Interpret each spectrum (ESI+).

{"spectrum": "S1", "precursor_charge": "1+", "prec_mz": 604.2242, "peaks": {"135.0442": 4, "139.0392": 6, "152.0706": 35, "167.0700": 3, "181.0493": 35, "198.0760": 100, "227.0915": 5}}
Formula candidates: C26H38NO15+, score 0.87. If right, neutral C26H34O15, [M+NH4]+. Assuming C26H38NO15+: fragments: 227.0915 C11H15O5+, 198.0760 C9H12NO4+, 181.0493 C9H9O4+, 152.0706 C8H10NO2+, 139.0392 C7H7O3+. Retention 2.3 min.

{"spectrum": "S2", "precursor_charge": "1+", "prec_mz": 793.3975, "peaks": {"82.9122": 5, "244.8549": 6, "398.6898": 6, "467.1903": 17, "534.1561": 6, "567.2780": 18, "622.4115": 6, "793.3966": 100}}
Tentative composition C41H61O15+. Another ion of the same compound would help confirm this. Retention 6.8 min.
Annotated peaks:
  467.1903: C23H31O10+
  534.1561: C22H30O15+•
  567.2780: C29H43O11+
  793.3966: C41H61O15+ precursor

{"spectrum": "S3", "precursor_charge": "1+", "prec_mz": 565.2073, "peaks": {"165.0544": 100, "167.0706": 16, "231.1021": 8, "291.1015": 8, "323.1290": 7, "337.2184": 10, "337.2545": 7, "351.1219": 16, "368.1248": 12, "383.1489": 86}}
Tentative composition C31H33O10+. Retention 5.8 min.
Annotated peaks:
  165.0544: C9H9O3+
  167.0706: C9H11O3+
  231.1021: C14H15O3+
  291.1015: C19H15O3+
  323.1290: C20H19O4+
  351.1219: C21H19O5+
  368.1248: C21H20O6+•
  383.1489: C22H23O6+

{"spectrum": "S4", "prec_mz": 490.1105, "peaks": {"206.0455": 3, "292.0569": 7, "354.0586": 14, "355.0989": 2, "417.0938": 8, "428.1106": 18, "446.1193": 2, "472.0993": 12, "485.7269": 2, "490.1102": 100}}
Tentative composition C24H21NNaO9+. Another ion of the same compound would help confirm this. Retention 4.0 min.
Annotated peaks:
  206.0455: C10H8NO4+
  292.0569: C15H11NNaO4+
  354.0586: C16H13NNaO7+
  417.0938: C22H18NaO7+
  428.1106: C23H19NNaO6+
  446.1193: C23H21NNaO7+
  472.0993: C24H19NNaO8+
  490.1102: C24H21NNaO9+ precursor

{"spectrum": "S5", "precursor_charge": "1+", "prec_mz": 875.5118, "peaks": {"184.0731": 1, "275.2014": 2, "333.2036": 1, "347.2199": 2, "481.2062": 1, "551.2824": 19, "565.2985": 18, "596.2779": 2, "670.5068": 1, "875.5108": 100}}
Tentative composition C46H76NaO14+. Retention 8.3 min.
Annotated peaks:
  275.2014: C18H27O2+
  333.2036: C18H30NaO4+
  347.2199: C19H32NaO4+
  551.2824: C27H44NaO10+
  875.5108: C46H76NaO14+ precursor

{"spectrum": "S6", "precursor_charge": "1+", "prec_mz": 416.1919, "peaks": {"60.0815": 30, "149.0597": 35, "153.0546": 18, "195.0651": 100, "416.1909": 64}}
Ion C19H30NO9+, likely [M+H]+ of C19H29NO9; structure open. Retention 1.9 min.
Annotated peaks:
  60.0815: C3H10N+
  149.0597: C9H9O2+
  153.0546: C8H9O3+
  195.0651: C10H11O4+
  416.1909: C19H30NO9+ precursor
Chance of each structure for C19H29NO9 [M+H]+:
  COc1cc(CC(C(=O)[O-])[N+](C)(C)C)ccc1OC1OC(CO)C(O)C(O)C1O (in silico) 0.15
  none of these 0.85

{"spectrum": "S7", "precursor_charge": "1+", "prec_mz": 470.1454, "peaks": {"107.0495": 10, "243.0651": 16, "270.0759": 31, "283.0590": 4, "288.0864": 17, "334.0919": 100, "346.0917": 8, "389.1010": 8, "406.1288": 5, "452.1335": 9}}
Ion C24H24NO9+, likely [M+H]+ of C24H23NO9; structure open. Retention 1.9 min.
Annotated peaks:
  107.0495: C7H7O+
  243.0651: C14H11O4+
  270.0759: C15H12NO4+
  288.0864: C15H14NO5+
  334.0919: C16H16NO7+
  346.0917: C17H16NO7+
  389.1010: C23H17O6+
  406.1288: C23H20NO6+
  452.1335: C24H22NO8+

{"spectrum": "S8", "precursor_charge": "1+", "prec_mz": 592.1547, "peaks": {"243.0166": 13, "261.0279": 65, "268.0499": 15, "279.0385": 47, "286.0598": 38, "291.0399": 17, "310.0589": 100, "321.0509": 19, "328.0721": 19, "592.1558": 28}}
Neutral losses: C12H20O10 to 268.0499. Formula candidates: C20H36NO15P2+, score 0.08. Retention 2.0 min.

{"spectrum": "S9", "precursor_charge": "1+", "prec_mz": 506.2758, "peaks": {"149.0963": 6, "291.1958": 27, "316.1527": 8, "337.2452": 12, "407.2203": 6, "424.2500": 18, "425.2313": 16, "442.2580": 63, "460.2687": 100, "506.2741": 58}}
Tentative composition C27H40NO8+. Retention 5.9 min.
Annotated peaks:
  149.0963: C10H13O+
  291.1958: C18H27O3+
  407.2203: C26H31O4+
  424.2500: C26H34NO4+
  425.2313: C26H33O5+
  442.2580: C26H36NO5+
  460.2687: C26H38NO6+
  506.2741: C27H40NO8+ precursor

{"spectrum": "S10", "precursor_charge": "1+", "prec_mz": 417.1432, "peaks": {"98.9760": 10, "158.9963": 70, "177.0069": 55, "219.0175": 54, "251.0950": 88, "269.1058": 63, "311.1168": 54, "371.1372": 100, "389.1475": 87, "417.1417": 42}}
Likely metal adduct ion. Retention 3.7 min.

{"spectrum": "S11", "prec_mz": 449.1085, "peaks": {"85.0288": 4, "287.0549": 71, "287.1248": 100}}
The ion is C21H21O11+. Retention 4.6 min.

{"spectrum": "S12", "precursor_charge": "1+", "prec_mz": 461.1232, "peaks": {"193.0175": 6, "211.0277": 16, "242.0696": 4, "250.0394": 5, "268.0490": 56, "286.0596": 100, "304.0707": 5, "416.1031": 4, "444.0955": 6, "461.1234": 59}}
Formula candidates: C18H25N2O10S+, score 0.40. Retention 2.3 min.

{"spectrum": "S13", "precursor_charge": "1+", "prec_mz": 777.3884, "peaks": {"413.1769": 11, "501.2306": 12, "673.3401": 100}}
Tentative composition C35H62NaO17+. Retention 6.1 min.
Annotated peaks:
  501.2306: C22H38NaO11+

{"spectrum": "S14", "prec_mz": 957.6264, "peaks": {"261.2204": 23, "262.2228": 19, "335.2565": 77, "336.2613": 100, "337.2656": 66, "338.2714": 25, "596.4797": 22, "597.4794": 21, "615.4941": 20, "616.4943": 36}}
No annotation. Retention 7.2 min.

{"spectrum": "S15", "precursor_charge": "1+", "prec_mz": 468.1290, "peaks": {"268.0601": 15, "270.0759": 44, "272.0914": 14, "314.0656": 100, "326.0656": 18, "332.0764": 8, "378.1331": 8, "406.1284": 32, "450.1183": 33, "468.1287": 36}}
Tentative composition C24H22NO9+. Retention 4.1 min.
Annotated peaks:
  268.0601: C15H10NO4+
  270.0759: C15H12NO4+
  272.0914: C15H14NO4+
  314.0656: C16H12NO6+
  326.0656: C17H12NO6+
  332.0764: C16H14NO7+
  378.1331: C22H20NO5+
  406.1284: C23H20NO6+
  450.1183: C24H20NO8+
  468.1287: C24H22NO9+ precursor

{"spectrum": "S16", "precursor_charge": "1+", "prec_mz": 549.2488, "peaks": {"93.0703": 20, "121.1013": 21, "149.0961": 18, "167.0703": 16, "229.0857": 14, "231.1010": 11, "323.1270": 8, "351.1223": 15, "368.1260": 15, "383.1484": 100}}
Tentative composition C32H37O8+. Retention 6.0 min.
Annotated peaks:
  93.0703: C7H9+
  121.1013: C9H13+
  149.0961: C10H13O+
  167.0703: C9H11O3+
  229.0857: C14H13O3+
  231.1010: C14H15O3+
  323.1270: C20H19O4+
  351.1223: C21H19O5+
  368.1260: C21H20O6+•
  383.1484: C22H23O6+

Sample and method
Source: Goeppertia zebrina
Acquired on: Orbitrap Fusion
This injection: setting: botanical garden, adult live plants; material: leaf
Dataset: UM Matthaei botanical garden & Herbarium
Keywords: Plant peptides
